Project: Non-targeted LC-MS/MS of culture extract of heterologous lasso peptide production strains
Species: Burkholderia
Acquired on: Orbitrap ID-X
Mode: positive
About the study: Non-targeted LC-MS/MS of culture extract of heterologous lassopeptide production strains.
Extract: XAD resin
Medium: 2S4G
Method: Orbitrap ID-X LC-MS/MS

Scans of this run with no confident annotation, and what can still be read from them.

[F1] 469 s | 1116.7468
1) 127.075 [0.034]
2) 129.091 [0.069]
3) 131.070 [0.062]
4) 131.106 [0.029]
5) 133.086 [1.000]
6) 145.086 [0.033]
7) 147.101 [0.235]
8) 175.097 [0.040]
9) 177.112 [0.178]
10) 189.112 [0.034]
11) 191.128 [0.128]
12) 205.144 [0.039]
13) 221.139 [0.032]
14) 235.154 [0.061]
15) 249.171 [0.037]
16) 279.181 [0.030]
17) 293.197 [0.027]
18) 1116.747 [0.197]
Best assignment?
Fragments with one fitting formula: 147.101 C7H15O3+, 133.086 C6H13O3+, 131.070 C6H11O3+, 129.091 C7H13O2+. Commonly read as 133.086 (polyethylene glycol unit), though other structures fit.

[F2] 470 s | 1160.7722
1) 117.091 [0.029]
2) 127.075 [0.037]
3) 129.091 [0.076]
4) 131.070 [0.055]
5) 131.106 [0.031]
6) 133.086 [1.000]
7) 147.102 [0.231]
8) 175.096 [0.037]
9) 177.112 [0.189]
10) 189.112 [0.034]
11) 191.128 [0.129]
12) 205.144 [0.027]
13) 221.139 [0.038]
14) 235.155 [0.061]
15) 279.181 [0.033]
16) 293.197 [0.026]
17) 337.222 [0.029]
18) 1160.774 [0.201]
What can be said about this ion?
Fragments with one fitting formula: 147.102 C7H15O3+, 133.086 C6H13O3+, 131.070 C6H11O3+, 129.091 C7H13O2+. Commonly read as 133.086 (polyethylene glycol unit), though other structures fit.

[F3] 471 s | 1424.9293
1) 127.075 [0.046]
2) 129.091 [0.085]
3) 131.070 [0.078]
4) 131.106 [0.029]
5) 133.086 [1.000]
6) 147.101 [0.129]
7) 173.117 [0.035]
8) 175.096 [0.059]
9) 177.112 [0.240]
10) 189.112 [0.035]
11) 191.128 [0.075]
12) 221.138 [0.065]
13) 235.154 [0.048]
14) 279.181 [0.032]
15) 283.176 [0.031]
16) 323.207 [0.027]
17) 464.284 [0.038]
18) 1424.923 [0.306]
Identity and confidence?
Fragments with one fitting formula: 133.086 C6H13O3+, 129.091 C7H13O2+. Commonly read as 133.086 (polyethylene glycol unit), though other structures fit.

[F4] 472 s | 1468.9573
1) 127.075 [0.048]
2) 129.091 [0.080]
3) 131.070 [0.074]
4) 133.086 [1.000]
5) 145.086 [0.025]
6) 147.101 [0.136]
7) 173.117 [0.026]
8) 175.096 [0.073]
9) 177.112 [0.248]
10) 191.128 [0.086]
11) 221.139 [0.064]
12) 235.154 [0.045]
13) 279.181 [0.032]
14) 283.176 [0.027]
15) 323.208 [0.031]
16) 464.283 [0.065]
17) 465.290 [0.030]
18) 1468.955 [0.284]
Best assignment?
Fragments with one fitting formula: 147.101 C7H15O3+, 133.086 C6H13O3+, 129.091 C7H13O2+. Commonly read as 133.086 (polyethylene glycol unit), though other structures fit.

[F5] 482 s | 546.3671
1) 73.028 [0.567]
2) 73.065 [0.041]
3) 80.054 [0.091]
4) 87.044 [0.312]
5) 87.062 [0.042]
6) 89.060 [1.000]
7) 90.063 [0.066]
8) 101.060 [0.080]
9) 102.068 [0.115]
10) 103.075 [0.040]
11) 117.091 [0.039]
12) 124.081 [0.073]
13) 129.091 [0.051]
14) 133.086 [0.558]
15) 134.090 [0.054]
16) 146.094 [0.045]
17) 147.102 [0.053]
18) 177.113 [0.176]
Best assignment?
Fragments with one fitting formula: 147.102 C7H15O3+, 133.086 C6H13O3+, 129.091 C7H13O2+, 101.060 C5H9O2+, 89.060 C4H9O2+, 87.044 C4H7O2+, 73.028 C3H5O2+. Commonly read as 133.086 (polyethylene glycol unit), 89.060 (polyethylene glycol unit), though other structures fit.

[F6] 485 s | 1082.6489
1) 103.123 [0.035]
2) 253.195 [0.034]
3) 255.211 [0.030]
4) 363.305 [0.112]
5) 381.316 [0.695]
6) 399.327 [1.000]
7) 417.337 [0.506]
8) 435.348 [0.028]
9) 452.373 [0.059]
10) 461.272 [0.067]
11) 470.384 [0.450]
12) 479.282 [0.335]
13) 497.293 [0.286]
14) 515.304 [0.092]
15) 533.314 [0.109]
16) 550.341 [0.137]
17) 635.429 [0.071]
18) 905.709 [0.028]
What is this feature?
Likely formula C27H48O8S ([2M+NH4]+, ion C54H100NO16S2+). Another ion of the same compound would help confirm this.
Fragment ions: 515.304: C27H47O7S+ | 461.272: C27H41O4S+ | 452.373: C27H50NO4+ | 417.337: C27H45O3+ | 399.327: C27H43O2+ | 381.316: C27H41O+ | 363.305: C27H39+

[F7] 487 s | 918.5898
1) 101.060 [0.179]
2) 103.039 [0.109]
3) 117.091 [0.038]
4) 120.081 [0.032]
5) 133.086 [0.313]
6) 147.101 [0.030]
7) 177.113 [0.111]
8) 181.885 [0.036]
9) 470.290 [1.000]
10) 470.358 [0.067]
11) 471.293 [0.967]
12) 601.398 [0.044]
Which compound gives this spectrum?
Fragments with one fitting formula: 133.086 C6H13O3+, 103.039 C4H7O3+, 101.060 C5H9O2+. Commonly read as 133.086 (polyethylene glycol unit), though other structures fit.

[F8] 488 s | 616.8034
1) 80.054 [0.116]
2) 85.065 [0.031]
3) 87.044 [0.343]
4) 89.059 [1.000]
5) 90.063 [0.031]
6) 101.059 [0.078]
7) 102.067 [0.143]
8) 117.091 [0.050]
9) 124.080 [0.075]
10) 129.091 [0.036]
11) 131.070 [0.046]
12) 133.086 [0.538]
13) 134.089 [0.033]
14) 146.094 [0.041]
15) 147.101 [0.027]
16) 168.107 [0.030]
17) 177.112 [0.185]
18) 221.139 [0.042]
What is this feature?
Fragments with one fitting formula: 133.086 C6H13O3+, 89.059 C4H9O2+, 87.044 C4H7O2+. Commonly read as 133.086 (polyethylene glycol unit), 89.059 (polyethylene glycol unit), though other structures fit.

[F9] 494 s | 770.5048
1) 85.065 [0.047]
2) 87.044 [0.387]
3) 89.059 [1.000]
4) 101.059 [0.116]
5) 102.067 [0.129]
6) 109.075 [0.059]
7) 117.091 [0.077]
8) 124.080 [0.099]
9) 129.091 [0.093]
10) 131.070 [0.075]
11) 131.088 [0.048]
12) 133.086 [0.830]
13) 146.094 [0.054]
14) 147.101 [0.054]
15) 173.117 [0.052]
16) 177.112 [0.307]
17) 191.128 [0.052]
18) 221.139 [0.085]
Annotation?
Fragments with one fitting formula: 173.117 C9H17O3+, 147.101 C7H15O3+, 133.086 C6H13O3+, 131.070 C6H11O3+, 117.091 C6H13O2+, 89.059 C4H9O2+, 87.044 C4H7O2+. Commonly read as 133.086 (polyethylene glycol unit), 89.059 (polyethylene glycol unit), though other structures fit.

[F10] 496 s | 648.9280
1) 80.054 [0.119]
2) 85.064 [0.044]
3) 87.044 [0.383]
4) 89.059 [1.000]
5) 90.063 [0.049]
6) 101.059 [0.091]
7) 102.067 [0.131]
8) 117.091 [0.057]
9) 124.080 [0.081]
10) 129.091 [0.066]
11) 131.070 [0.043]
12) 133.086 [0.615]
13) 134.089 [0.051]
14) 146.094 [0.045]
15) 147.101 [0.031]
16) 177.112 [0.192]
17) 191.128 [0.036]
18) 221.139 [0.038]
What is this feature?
Fragments with one fitting formula: 133.086 C6H13O3+, 89.059 C4H9O2+, 87.044 C4H7O2+. Commonly read as 133.086 (polyethylene glycol unit), 89.059 (polyethylene glycol unit), though other structures fit.

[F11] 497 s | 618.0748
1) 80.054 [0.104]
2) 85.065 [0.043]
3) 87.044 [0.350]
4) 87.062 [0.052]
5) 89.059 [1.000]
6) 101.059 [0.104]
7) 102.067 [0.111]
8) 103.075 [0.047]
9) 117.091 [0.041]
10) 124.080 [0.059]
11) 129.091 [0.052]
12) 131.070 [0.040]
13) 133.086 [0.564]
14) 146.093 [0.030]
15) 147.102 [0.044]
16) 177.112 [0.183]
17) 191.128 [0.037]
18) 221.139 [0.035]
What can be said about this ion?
Fragments with one fitting formula: 133.086 C6H13O3+, 129.091 C7H13O2+, 101.059 C5H9O2+, 89.059 C4H9O2+, 87.044 C4H7O2+. Commonly read as 133.086 (polyethylene glycol unit), 89.059 (polyethylene glycol unit), though other structures fit.

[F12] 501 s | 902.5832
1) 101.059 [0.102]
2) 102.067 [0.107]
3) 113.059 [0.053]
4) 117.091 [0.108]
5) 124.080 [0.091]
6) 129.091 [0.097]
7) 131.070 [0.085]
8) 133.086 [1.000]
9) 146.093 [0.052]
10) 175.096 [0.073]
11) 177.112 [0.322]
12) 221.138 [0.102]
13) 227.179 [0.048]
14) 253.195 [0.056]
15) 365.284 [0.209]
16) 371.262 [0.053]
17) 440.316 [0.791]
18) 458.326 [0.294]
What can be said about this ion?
Best ion formula, uncertain: C47H84NO15+.
Fragment ions: 458.326: C28H44NO4+ | 440.316: C28H42NO3+ | 365.284: C26H37O+ | 253.195: C19H25+ | 227.179: C17H23+ | 221.138: C10H21O5+ | 177.112: C8H17O4+ | 175.096: C8H15O4+ | 133.086: C6H13O3+ | 131.070: C6H11O3+ | 129.091: C7H13O2+ | 117.091: C6H13O2+ | 113.059: C6H9O2+ | 101.059: C5H9O2+

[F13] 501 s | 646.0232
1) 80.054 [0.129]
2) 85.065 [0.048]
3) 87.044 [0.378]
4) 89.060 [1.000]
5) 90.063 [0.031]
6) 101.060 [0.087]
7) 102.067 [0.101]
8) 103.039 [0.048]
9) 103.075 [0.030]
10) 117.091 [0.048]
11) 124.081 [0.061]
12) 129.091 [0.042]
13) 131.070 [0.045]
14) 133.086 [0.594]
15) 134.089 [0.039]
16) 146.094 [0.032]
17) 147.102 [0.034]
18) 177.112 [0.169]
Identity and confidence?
Fragments with one fitting formula: 133.086 C6H13O3+, 101.060 C5H9O2+, 89.060 C4H9O2+, 87.044 C4H7O2+. Commonly read as 133.086 (polyethylene glycol unit), 89.060 (polyethylene glycol unit), though other structures fit.

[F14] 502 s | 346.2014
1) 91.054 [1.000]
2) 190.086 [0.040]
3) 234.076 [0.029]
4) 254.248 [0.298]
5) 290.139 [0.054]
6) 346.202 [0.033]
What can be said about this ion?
Best ion formula, uncertain: C20H28NO4+.
Fragment ions: 346.202: C20H28NO4+ precursor | 290.139: C16H20NO4+ | 190.086: C11H12NO2+ | 91.054: C7H7+

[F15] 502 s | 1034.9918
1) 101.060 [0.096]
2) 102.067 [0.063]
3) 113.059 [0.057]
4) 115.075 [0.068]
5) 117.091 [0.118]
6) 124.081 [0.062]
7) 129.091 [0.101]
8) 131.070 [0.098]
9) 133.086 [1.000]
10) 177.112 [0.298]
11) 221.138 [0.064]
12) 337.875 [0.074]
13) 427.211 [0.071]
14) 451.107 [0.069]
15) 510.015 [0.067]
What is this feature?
Fragments with one fitting formula: 133.086 C6H13O3+, 131.070 C6H11O3+, 117.091 C6H13O2+, 101.060 C5H9O2+. Commonly read as 133.086 (polyethylene glycol unit), though other structures fit.

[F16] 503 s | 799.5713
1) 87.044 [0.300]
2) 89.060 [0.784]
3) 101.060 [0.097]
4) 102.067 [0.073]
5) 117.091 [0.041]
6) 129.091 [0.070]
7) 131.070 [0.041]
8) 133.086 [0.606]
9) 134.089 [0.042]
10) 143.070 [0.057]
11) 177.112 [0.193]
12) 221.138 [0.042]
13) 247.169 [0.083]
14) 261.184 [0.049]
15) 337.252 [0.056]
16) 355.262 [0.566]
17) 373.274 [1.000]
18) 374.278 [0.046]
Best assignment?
Fragments with one fitting formula: 143.070 C7H11O3+, 133.086 C6H13O3+, 129.091 C7H13O2+, 101.060 C5H9O2+, 89.060 C4H9O2+, 87.044 C4H7O2+. Commonly read as 133.086 (polyethylene glycol unit), 89.060 (polyethylene glycol unit), though other structures fit.

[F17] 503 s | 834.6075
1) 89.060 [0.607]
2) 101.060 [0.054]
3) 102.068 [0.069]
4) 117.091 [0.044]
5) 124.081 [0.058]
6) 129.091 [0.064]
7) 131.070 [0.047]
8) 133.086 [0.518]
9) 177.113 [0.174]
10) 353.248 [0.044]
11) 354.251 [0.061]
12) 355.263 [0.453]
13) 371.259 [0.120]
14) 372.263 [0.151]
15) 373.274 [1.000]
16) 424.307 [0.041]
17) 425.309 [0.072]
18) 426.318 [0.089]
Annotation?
Tentatively Muricholic acid, CC(CCC(=O)O)C1CCC2C3C(O)C(O)C4CC(O)CCC4(C)C3CCC12C (C24H40O5, [2M+NH4]+). Another ion of the same compound would help confirm this.
Fragment ions: 425.309: C21H45O8+ | 424.307: C24H42NO5+ | 373.274: C24H37O3+ | 371.259: C24H35O3+ | 355.263: C24H35O2+ | 353.248: C24H33O2+ | 131.070: C6H11O3+ | 129.091: C7H13O2+ | 117.091: C6H13O2+ | 101.060: C5H9O2+

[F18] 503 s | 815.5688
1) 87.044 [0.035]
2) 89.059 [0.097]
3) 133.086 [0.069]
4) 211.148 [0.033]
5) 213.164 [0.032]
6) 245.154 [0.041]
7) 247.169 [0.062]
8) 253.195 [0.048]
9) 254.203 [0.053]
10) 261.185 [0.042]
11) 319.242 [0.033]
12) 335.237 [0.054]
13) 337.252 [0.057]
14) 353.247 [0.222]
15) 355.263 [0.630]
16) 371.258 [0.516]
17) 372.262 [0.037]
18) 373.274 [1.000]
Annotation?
Fragments with one fitting formula: 133.086 C6H13O3+, 89.059 C4H9O2+.

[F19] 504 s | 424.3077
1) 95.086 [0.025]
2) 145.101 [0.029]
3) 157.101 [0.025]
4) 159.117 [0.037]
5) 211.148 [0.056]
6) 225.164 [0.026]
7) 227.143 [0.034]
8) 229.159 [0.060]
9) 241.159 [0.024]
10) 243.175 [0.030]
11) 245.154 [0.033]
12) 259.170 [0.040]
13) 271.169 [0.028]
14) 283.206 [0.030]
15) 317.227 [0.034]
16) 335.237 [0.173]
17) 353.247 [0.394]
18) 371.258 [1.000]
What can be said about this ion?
Tentatively 3-Dehydrocholic acid, CC(CCC(=O)O)C1CCC2C3C(O)CC4CC(=O)CCC4(C)C3CC(O)C12C (C24H38O5, [M+NH4]+). Likely class: Steroids and steroid derivatives.
Possible structures for C24H38O5 [M+NH4]+ (probability): 3-Dehydrocholic acid, CC(CCC(=O)O)C1CCC2C3C(O)CC4CC(=O)CCC4(C)C3CC(O)C12C, p=0.52 | 6alpha,7alpha-Dihydroxy-3-oxo-5beta-cholan-24-oic Acid, CC(CCC(=O)O)C1CCC2C3C(O)C(O)C4CC(=O)CCC4(C)C3CCC12C, p=0.06 | 6beta,12alpha-Dihydroxy-3-oxo-5beta-cholan-24-oic Acid, CC(CCC(=O)O)C1CCC2C3CC(O)C4CC(=O)CCC4(C)C3CC(O)C12C, p=0.05 | CC(CCC(=O)O)C1CCC2C3CCC4CC(O)CC(=O)C4(C)C3CC(O)C12C, p=0.05 | other, p=0.32
Fragment ions: 371.258: C24H35O3+ | 353.247: C24H33O2+ | 335.237: C24H31O+ | 229.159: C16H21O+ | 211.148: C16H19+

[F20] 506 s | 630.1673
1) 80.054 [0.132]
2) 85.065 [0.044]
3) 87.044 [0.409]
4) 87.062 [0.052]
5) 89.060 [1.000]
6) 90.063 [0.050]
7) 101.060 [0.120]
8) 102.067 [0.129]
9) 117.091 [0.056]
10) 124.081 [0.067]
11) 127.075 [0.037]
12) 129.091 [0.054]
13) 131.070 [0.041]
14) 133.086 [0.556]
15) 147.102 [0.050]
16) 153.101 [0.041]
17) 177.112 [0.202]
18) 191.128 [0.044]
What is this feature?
Ranked ion formulas (unconfirmed): C26H32NO17+ (78% of fragment height). The first would be C26H28O17 as [M+NH4]+. Under C26H32NO17+: assigned ions: 191.128 C9H19O4+, 177.112 C8H17O4+, 147.102 C7H15O3+, 133.086 C6H13O3+, 131.070 C6H11O3+, 129.091 C7H13O2+, 117.091 C6H13O2+, 101.060 C5H9O2+, 89.060 C4H9O2+, 87.044 C4H7O2+, 85.065 C5H9O+.

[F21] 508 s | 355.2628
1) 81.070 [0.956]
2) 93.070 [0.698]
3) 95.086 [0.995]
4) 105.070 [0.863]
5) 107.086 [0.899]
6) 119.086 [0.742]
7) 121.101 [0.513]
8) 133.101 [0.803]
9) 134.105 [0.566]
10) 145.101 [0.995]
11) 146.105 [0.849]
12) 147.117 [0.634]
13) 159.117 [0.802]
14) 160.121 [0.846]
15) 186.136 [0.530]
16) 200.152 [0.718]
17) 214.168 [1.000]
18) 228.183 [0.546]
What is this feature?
Best ion formula, uncertain: C24H35O2+.
Fragment ions: 159.117: C12H15+ | 147.117: C11H15+ | 145.101: C11H13+ | 133.101: C10H13+ | 121.101: C9H13+ | 119.086: C9H11+ | 107.086: C8H11+ | 105.070: C8H9+ | 95.086: C7H11+ | 93.070: C7H9+ | 81.070: C6H9+

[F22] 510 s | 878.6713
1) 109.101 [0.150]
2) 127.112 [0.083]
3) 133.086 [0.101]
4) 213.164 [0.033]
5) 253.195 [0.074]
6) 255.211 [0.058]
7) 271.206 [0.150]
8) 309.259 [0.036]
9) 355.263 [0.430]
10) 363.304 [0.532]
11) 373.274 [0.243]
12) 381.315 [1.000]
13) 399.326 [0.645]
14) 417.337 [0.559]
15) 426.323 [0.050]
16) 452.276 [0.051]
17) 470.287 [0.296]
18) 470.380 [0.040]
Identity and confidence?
Fragments with one fitting formula: 133.086 C6H13O3+, 127.112 C8H15O+, 109.101 C8H13+.

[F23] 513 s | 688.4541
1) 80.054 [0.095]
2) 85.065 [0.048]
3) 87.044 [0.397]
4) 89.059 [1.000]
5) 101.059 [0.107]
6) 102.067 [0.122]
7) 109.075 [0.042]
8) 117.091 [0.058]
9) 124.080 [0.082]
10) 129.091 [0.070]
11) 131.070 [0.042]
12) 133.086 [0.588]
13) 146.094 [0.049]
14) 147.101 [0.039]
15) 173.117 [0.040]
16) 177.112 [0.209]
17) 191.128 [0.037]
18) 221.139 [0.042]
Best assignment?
Ranked ion formulas (unconfirmed): C36H67NO9P+ (85% of fragment height). Fragments with one fitting formula: 133.086 C6H13O3+, 129.091 C7H13O2+, 117.091 C6H13O2+, 101.059 C5H9O2+, 89.059 C4H9O2+, 87.044 C4H7O2+. Commonly read as 133.086 (polyethylene glycol unit), 89.059 (polyethylene glycol unit), though other structures fit.

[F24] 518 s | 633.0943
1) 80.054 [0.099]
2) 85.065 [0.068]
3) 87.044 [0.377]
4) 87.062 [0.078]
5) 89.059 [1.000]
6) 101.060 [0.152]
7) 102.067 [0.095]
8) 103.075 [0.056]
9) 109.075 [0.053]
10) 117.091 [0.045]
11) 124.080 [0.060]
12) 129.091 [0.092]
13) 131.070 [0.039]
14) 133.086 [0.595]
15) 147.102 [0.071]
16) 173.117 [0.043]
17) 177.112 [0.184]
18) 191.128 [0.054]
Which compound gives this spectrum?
Ranked ion formulas (unconfirmed): C24H25O20+ (82% of fragment height). The first would be C24H24O20 as [M+H]+. Under C24H25O20+: peaks explained: 177.112 C8H17O4+, 173.117 C9H17O3+, 147.102 C7H15O3+, 133.086 C6H13O3+, 129.091 C7H13O2+, 117.091 C6H13O2+, 103.075 C5H11O2+, 101.060 C5H9O2+, 89.059 C4H9O2+, 87.044 C4H7O2+, 85.065 C5H9O+.

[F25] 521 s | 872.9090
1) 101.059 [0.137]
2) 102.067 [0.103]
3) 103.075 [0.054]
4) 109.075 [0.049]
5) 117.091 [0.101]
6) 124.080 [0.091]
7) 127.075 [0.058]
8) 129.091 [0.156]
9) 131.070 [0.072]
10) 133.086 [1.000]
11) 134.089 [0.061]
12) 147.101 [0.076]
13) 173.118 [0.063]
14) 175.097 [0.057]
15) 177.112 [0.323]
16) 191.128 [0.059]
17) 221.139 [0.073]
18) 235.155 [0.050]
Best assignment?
Fragments with one fitting formula: 173.118 C9H17O3+, 147.101 C7H15O3+, 133.086 C6H13O3+, 131.070 C6H11O3+, 129.091 C7H13O2+, 117.091 C6H13O2+, 103.075 C5H11O2+. Commonly read as 133.086 (polyethylene glycol unit), though other structures fit.
